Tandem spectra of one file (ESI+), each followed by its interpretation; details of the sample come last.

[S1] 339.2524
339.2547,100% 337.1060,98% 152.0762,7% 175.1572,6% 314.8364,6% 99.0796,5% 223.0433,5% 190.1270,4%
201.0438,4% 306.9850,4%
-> Best ion formula, uncertain: C20H35O4+. A better scan would help confirm this. Elutes at 6.6 min.

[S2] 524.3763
184.0739,100%(C5H15NO4P+) 341.3063,38%(C21H41O3+ loss of C5H14NO4P) 357.2733,21% 522.4048,17% 342.3124,17% 421.2775,17% 358.2808,14% 186.0811,13%
193.1268,13% 522.5975,13%
-> Composition C26H55NO7P+; not identified further. A better scan would help confirm this. Confidence 0.93. Elutes at 7.0 min.

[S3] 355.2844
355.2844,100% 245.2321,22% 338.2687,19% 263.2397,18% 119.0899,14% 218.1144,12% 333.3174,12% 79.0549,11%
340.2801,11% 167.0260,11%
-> Best ion formula, uncertain: C21H39O4+. Elutes at 6.7 min.

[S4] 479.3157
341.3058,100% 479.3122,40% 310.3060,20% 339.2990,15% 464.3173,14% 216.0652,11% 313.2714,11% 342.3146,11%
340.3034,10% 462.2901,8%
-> Unassigned. Elutes at 6.7 min.

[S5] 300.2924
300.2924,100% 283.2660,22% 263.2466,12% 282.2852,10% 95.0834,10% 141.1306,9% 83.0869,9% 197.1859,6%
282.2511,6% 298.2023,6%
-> Composition C18H38NO2+; not identified further. A better scan would help confirm this. Elutes at 6.6 min.

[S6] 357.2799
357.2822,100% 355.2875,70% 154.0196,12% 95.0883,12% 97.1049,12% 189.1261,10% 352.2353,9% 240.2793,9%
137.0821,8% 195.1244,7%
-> Not annotated. Elutes at 6.9 min.

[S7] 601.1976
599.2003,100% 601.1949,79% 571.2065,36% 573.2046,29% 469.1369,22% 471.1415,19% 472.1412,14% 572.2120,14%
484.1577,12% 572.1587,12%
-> Losses from the precursor: CO to 573.2046. Elutes at 6.7 min.

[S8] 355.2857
263.2393,100%(C18H31O+ loss of C3H8O3) 355.2851,90%(C21H39O4+ precursor) 245.2296,53% 264.2424,39% 337.2768,31%(C21H37O3+ loss of H2O) 95.0862,27%(C7H11+) 246.2255,14% 123.1177,12%(C9H15+)
165.1631,12%(C12H21+ loss of C9H18O4) 338.2868,11%
-> Tentatively the lipid MG 18:2 (C21H38O4, [M+H]+). Confidence 0.58. Elutes at 6.8 min.

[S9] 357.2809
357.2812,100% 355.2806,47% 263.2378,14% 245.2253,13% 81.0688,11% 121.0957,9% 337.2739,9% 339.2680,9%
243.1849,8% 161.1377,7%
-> Best ion formula, uncertain: C24H37O2+. A better scan would help confirm this. Elutes at 6.7 min.

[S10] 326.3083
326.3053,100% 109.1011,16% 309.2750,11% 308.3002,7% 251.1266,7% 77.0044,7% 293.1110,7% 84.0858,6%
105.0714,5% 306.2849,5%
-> Composition C20H40NO2+; not identified further. A better scan would help confirm this. Elutes at 6.8 min.

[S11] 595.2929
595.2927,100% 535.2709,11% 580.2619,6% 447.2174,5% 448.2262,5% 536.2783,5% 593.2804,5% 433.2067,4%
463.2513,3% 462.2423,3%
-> Losses from the precursor: C2H4O2 to 535.2709, C5H8O4 to 463.2513. Elutes at 7.0 min.

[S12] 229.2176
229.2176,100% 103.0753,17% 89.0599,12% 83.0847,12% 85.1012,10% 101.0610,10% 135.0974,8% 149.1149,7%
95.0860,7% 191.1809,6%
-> Fragments with one fitting formula: 101.0610 C5H9O2+, 89.0599 C4H9O2+, 85.1012 C6H13+. Commonly read as 89.0599 (polyethylene glycol unit), though other structures fit. Elutes at 6.8 min.

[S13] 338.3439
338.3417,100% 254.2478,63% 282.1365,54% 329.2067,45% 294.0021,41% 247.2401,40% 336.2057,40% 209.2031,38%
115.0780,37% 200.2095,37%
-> Best ion formula, uncertain: C22H44NO+. A better scan would help confirm this. Elutes at 7.0 min.

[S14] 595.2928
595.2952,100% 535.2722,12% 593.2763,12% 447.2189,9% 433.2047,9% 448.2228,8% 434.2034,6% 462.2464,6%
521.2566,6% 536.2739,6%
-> Losses from the precursor: C2H4O2 to 535.2722. Elutes at 6.9 min.

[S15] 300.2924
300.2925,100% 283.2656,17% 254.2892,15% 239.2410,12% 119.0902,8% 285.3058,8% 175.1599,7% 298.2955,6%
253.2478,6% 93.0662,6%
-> Composition C18H38NO2+; not identified further. A better scan would help confirm this. Elutes at 6.6 min.

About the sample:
Organism: Homo sapiens
Mass spectrometer: impact
Time: day 0
Method: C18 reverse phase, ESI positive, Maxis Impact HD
Material: feces
Clinical group: healthy
Extract: ethanol-water (9:1)
Dataset: Malawi Legume Study
